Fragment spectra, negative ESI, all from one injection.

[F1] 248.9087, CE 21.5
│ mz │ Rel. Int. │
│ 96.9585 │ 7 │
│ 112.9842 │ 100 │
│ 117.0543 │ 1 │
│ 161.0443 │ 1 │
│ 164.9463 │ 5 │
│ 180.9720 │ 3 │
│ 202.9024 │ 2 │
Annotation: Likely inorganic or metal-containing ion. (p = 0.80) The spectrum may be mixed. Eluted at 60 s.

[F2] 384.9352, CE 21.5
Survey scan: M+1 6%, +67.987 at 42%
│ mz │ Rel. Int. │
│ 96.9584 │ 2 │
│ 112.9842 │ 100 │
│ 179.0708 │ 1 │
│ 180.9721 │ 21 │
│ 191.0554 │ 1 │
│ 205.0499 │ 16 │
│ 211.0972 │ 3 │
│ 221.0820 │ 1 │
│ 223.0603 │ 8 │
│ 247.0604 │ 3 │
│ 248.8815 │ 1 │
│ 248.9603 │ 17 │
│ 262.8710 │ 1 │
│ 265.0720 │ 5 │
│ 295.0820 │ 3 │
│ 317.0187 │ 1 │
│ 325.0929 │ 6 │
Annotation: Likely salt cluster ion: C6O6F9Na2-. (p = 0.96). Eluted at 60 s.

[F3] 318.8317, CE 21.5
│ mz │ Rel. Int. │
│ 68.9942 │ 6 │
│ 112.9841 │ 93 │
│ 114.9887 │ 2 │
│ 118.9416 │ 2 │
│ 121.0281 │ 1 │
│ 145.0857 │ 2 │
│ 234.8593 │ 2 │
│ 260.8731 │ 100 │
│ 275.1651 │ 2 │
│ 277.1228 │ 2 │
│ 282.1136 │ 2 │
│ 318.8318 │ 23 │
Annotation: Likely inorganic or metal-containing ion. (p = 0.80) The spectrum may be mixed. Eluted at 60 s.

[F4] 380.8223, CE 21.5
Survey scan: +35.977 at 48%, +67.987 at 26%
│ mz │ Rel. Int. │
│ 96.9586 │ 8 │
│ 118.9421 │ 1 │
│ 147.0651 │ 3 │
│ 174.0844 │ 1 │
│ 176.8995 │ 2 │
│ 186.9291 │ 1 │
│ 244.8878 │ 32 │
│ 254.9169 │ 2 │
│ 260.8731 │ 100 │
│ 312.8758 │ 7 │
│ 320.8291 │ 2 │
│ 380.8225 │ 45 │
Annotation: Likely inorganic or metal-containing ion. (p = 0.80). Eluted at 60 s.

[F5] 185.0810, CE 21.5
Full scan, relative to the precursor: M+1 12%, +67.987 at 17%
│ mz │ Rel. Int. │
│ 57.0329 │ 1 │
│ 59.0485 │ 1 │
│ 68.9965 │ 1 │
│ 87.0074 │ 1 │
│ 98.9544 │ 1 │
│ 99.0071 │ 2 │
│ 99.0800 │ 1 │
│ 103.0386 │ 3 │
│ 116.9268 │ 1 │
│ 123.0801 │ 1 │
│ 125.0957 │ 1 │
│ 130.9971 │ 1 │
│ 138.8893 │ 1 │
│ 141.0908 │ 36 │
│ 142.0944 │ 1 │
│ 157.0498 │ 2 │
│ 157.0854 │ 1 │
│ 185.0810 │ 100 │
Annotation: C9H13O4-; most likely C9H14O4 as [M-H]-. No structure assigned. Eluted at 59 s.

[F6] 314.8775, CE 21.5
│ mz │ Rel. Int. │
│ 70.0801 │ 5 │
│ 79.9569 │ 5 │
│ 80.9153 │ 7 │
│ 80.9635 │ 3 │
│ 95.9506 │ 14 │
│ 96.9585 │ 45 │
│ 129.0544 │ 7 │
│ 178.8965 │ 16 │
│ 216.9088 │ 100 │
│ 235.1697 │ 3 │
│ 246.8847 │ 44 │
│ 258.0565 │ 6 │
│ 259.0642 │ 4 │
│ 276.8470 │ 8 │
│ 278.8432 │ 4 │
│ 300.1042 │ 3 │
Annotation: Likely inorganic or metal-containing ion. (p = 0.80) The spectrum may be mixed. Eluted at 59 s.

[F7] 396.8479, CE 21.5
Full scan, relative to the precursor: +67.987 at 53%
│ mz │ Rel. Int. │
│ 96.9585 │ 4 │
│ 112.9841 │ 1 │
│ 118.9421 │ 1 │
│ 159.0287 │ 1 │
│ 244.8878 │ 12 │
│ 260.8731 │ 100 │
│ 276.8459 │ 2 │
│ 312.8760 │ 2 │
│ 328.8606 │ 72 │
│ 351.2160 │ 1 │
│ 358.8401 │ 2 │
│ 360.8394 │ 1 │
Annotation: Likely inorganic or metal-containing ion. (p = 0.80). Eluted at 60 s.

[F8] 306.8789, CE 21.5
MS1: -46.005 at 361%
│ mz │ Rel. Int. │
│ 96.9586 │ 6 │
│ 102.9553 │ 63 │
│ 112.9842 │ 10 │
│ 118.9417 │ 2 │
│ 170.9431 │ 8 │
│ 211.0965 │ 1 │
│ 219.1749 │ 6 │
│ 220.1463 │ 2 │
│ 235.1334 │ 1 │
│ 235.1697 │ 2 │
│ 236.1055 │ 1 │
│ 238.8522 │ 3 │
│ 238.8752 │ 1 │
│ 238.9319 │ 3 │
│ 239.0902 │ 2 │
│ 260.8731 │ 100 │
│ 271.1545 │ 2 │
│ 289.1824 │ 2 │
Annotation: Likely inorganic or metal-containing ion. (p = 0.80). Eluted at 60 s.

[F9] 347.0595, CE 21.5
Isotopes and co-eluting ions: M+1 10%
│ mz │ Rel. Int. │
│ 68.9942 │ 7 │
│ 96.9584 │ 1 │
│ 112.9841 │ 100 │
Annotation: Ion formula probably C11H14F3O9-. This ion alone may not settle the call. Eluted at 63 s.

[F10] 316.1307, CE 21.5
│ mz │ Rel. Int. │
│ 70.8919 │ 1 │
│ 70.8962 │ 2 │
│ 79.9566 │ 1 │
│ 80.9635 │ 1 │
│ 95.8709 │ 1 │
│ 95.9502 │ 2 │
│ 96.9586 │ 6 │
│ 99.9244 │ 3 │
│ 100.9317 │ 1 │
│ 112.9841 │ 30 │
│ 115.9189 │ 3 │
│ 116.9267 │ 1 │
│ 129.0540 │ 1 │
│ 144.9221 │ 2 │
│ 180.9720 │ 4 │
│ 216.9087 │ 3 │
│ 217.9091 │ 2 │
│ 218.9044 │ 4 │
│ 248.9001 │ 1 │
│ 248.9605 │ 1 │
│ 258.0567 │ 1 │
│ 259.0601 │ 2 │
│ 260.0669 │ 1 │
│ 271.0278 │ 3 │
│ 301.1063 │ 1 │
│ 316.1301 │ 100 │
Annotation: Ion formula probably C15H23O5S-. What was isolated is the M+1 isotope of that ion. Eluted at 62 s.

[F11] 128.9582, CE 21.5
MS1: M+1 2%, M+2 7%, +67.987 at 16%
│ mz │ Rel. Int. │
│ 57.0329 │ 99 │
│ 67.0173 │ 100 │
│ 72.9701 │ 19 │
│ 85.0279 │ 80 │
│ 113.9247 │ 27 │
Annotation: Likely inorganic or metal-containing ion. A better scan would help confirm this. (p = 0.78). Eluted at 61 s.

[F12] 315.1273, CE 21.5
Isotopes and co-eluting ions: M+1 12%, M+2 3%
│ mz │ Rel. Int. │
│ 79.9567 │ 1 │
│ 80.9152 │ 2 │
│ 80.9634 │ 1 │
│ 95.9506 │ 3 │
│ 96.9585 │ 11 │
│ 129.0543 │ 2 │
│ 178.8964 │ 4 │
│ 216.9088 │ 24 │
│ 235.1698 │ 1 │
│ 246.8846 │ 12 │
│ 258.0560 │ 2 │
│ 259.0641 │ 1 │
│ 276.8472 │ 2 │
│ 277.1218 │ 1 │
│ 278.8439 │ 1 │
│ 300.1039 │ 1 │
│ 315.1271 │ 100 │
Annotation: Ion formula probably C15H23O5S-. A better scan would help confirm this. Eluted at 59 s.

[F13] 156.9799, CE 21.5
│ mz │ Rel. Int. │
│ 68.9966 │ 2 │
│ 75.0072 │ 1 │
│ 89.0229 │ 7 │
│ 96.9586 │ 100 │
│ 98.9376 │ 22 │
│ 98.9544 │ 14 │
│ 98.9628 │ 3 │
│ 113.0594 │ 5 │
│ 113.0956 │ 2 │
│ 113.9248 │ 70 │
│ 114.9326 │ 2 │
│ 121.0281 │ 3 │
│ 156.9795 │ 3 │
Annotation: Likely inorganic or metal-containing ion. (p = 0.80) The spectrum may be mixed. Eluted at 61 s.

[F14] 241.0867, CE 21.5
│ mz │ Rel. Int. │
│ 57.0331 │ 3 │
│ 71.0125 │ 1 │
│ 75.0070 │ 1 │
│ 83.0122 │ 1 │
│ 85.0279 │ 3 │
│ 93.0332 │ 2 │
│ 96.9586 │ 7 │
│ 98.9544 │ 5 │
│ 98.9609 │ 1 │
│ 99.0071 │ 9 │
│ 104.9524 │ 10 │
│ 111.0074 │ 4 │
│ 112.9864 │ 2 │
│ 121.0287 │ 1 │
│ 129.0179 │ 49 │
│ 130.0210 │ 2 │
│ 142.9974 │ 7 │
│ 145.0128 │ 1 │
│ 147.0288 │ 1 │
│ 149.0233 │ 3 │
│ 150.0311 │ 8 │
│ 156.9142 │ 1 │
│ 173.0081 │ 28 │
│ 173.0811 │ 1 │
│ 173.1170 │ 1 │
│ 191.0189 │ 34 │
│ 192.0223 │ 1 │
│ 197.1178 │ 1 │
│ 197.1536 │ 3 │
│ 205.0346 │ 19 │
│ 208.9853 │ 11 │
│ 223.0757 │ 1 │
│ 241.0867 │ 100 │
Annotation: Composition C15H13O3-; not identified further. Possibly formed in the source. Some main peaks are unassigned, so the spectrum may be mixed. The spectrum may be mixed. Eluted at 60 s.

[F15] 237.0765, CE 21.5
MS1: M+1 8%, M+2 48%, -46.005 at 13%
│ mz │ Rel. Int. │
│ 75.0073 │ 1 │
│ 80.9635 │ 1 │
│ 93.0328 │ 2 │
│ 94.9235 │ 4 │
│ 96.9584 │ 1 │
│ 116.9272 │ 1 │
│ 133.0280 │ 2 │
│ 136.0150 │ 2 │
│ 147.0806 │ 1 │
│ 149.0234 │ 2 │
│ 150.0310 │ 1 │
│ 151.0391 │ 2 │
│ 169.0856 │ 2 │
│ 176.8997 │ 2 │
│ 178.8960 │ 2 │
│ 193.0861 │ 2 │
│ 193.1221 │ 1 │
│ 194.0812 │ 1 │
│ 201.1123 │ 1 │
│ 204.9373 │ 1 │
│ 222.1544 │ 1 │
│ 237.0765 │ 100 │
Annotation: Precursor loses CO2 to 193.0861. Eluted at 62 s.

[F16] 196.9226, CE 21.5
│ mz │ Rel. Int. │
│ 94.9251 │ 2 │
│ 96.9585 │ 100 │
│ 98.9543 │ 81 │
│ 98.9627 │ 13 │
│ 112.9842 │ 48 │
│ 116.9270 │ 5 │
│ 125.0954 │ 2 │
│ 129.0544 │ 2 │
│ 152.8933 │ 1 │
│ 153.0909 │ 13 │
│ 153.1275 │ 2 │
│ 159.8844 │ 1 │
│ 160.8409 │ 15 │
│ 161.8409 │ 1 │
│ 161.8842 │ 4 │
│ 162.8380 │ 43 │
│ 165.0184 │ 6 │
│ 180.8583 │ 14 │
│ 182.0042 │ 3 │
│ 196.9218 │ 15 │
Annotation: Likely inorganic or metal-containing ion. (p = 0.80) The spectrum may be mixed. Eluted at 61 s.

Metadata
Sample origin: Solanum lycopersicum
Acquired on: Thermo Q Exactive Plus Orbitrap
Strain: Moneymaker
Extract: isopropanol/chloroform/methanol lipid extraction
Material: roots
Treatment: hypoxia (48 h waterlogging)
Method: C30 reversed phase, negative mode
Run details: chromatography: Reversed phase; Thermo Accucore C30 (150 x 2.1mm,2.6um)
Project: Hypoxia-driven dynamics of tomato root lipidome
